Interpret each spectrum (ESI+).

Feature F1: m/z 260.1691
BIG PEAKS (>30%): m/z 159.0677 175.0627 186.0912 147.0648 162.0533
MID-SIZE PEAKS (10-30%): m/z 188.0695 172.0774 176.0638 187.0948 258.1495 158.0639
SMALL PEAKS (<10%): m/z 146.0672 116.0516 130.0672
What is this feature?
Likely calcium adduct ion: CaC15H26N+. It comes off at 207 s.

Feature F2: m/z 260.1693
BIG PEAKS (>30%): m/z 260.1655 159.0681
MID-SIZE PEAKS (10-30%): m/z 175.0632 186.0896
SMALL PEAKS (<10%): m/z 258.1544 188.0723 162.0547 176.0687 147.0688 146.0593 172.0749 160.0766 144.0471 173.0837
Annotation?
Likely calcium adduct ion: CaC15H26N+. It comes off at 209 s.

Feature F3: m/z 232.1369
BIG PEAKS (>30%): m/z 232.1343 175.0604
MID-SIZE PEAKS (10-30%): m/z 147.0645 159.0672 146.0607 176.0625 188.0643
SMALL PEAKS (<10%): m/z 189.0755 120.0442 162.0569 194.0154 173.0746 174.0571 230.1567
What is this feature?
Ion C14H18NO2+, likely [M+H]+ of C14H17NO2; structure open. It comes off at 209 s.

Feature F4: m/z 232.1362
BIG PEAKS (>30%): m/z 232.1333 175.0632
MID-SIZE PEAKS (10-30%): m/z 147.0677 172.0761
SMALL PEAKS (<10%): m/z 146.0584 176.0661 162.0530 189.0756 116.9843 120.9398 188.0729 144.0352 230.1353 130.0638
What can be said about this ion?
Ion C14H18NO2+, likely [M+H]+ of C14H17NO2; structure open. It comes off at 211 s.
Annotated peaks: 130.0638: C9H8N+ | 146.0584: C9H8NO+ (loss of C5H10O) | 162.0530: C9H8NO2+ (loss of C5H10) | 172.0761: C11H10NO+ (loss of C3H8O) | 232.1333: C14H18NO2+ (precursor)

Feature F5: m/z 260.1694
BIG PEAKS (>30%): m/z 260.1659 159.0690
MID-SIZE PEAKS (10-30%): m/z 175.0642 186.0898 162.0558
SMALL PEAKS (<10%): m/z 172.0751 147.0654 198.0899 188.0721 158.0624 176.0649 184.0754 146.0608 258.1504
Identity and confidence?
Likely calcium adduct ion: CaC15H26N+. It comes off at 217 s.

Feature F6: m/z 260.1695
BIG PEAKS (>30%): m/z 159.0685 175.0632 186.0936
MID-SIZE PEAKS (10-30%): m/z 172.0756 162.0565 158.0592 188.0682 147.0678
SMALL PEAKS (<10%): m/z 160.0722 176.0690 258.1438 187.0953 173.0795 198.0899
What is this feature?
Likely calcium adduct ion: CaC15H26N+. It comes off at 219 s.

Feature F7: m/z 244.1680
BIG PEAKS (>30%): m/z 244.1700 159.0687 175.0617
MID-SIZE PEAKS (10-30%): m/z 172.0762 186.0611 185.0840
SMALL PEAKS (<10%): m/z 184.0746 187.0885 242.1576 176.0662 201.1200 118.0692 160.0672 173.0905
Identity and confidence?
Ion C16H22NO+, likely [M+H]+ of C16H21NO; structure open. It comes off at 219 s.

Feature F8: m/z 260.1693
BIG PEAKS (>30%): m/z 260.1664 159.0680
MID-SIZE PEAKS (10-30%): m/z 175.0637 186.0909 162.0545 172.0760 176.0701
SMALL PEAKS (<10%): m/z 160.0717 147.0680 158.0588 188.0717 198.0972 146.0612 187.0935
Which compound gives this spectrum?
Likely calcium adduct ion: CaC15H26N+. It comes off at 221 s.

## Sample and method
Organism or sample type: Pseudomonas aeruginosa
Mass spectrometer: microTOF LC
Extract: ethyl acetate/methanol
Strain: PA14
Genotype: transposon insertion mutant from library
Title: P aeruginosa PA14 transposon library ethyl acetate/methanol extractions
